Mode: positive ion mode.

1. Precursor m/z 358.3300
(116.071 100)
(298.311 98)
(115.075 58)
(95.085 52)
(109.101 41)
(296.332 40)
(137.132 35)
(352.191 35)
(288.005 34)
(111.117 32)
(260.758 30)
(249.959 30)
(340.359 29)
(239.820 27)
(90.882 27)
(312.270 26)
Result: Ion formula probably C21H44NO3+. tR 31.1 min.

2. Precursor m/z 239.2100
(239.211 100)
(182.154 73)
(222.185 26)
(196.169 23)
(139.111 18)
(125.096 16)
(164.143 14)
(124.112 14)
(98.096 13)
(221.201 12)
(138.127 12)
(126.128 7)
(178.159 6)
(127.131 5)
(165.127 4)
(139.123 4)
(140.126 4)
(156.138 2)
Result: Mass differences fit NH3 to 222.185, H2O to 221.201. Likely formula C14H26N2O ([M+H]+, ion C14H27N2O+). tR 31.2 min.

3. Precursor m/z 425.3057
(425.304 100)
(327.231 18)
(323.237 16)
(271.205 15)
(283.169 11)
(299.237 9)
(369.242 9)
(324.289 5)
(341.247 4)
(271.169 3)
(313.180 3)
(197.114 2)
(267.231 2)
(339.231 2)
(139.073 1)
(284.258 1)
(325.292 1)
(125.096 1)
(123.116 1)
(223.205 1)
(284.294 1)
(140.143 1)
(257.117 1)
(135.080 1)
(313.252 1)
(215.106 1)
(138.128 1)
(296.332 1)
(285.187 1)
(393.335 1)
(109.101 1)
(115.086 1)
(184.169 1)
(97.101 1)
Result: Mass differences fit C4H8 to 369.242. By mass alone: 140.143 C9H18N+, 123.116 C9H15+. Tentative formulas, best first: C28H41O3+ (score 0.41, explains 80%). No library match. tR 31.3 min.

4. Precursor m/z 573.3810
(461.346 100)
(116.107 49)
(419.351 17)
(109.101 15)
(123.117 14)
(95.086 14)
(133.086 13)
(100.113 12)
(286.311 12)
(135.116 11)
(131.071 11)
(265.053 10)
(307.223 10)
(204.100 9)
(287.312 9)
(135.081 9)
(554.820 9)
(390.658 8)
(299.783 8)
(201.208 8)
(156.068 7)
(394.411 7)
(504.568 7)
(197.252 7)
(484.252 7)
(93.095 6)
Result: By mass alone: 123.117 C9H15+, 109.101 C8H13+, 95.086 C7H11+. No confident formula. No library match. tR 31.3 min.

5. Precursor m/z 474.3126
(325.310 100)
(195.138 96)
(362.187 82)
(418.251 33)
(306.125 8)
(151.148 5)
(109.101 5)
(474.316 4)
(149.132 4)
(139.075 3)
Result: Mass differences fit C4H8 to 418.251. By mass alone: 151.148 C11H19+, 109.101 C8H13+. Tentative formulas, best first: C28H45NO3P+ (score 0.24, explains 93%). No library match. tR 31.4 min.

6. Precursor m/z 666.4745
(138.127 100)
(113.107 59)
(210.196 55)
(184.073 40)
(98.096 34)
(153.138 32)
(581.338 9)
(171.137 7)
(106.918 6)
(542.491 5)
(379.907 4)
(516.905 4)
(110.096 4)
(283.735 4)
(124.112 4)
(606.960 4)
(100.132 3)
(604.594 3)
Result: By mass alone: 138.127 C9H16N+, 113.107 C6H13N2+, 98.096 C6H12N+. No confident formula. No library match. tR 31.5 min.

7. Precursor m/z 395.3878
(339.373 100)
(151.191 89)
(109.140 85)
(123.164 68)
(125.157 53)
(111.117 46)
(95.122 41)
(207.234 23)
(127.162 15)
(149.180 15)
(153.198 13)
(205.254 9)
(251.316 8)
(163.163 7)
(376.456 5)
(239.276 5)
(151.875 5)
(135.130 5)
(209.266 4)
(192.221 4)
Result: Ion formula C26H51O2+; adduct and structure open. This scan alone may not settle the call. Much of the strong signal is not assigned to this ion. tR 31.9 min.

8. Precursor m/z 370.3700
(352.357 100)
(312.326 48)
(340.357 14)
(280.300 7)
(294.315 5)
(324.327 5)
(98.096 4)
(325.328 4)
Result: Likely formula C23H47NO2 ([M+H]+, ion C23H48NO2+). tR 32.0 min.

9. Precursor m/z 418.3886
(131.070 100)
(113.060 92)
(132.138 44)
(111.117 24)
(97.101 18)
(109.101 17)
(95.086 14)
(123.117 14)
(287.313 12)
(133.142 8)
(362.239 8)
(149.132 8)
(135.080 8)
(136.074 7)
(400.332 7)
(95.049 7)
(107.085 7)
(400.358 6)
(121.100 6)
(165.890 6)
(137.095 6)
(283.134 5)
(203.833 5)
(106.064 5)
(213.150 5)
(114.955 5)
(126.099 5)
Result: By mass alone: 132.138 C7H18NO+, 111.117 C8H15+, 97.101 C7H13+. Tentative formulas, best first: C24H52NO4+ (score 0.75, explains 76%). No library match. tR 32.1 min.

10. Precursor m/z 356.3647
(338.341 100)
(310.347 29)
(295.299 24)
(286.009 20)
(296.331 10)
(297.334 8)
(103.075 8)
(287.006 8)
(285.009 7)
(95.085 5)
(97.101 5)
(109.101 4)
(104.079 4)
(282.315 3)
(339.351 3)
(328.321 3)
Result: By mass alone: 97.101 C7H13+, 95.085 C7H11+. No confident formula. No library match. tR 32.1 min.

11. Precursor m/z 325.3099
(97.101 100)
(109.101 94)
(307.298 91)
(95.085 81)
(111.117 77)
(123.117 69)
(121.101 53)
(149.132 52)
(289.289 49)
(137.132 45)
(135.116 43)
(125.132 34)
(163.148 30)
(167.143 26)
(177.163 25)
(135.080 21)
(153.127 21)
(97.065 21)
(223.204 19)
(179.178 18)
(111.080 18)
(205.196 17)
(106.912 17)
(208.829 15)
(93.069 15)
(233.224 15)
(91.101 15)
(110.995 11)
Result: Mass differences fit 2 H2O to 289.289. Likely formula C21H40O2 ([M+H]+, ion C21H41O2+). Likely class: Fatty Acyls. tR 32.2 min.

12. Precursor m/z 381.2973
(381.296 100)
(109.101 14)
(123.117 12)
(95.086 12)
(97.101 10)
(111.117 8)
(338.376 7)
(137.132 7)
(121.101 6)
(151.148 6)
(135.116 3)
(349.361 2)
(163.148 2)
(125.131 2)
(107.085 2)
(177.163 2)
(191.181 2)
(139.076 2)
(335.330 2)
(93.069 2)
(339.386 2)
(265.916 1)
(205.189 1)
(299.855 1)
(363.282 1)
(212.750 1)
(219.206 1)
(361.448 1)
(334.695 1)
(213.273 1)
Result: Ion formula probably C21H42NaO4+. tR 32.2 min.

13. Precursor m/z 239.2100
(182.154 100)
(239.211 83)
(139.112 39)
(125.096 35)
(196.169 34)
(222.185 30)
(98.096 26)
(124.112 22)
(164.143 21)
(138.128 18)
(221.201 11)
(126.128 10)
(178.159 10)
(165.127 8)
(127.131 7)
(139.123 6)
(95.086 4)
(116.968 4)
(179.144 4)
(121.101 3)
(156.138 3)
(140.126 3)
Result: Mass differences fit NH3 to 222.185, H2O to 221.201. Likely formula C14H26N2O ([M+H]+, ion C14H27N2O+). tR 32.4 min.

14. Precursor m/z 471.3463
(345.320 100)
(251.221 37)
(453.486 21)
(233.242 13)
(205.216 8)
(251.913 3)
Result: Ion formula C30H47O4+; adduct and structure open. This scan alone may not settle the call. Much of the strong signal is not assigned to this ion. tR 32.5 min.

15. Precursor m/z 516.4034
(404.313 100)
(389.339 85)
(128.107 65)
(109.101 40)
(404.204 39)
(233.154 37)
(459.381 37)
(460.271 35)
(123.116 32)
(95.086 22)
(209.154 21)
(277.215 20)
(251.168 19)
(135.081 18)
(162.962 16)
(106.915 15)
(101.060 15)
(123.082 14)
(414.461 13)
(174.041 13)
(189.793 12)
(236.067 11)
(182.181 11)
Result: By mass alone: 128.107 C7H14NO+, 123.116 C9H15+, 109.101 C8H13+. No confident formula. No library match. tR 32.6 min.

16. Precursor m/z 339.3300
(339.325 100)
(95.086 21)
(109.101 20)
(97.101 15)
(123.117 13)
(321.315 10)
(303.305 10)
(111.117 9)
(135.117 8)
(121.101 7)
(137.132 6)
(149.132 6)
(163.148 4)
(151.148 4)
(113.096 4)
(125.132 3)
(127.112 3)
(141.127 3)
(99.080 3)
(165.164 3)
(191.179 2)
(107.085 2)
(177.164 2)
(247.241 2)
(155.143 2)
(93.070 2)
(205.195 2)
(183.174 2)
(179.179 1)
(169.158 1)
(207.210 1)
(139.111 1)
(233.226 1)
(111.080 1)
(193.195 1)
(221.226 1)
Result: By mass alone: 109.101 C8H13+, 97.101 C7H13+, 95.086 C7H11+. No confident formula. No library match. tR 32.7 min.

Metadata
Sample origin: Homo sapiens
Acquired on: LTQ Orbitrap Velos
Preparation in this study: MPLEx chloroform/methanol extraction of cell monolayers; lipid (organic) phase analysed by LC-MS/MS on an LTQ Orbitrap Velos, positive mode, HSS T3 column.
Run details: material: primary human airway epithelial cells; time: 48 h; method: lipidomics LC-MS/MS positive mode, HSS T3 column, LTQ Orbitrap Velos; treatment: icMERS-CoV infection
Dataset: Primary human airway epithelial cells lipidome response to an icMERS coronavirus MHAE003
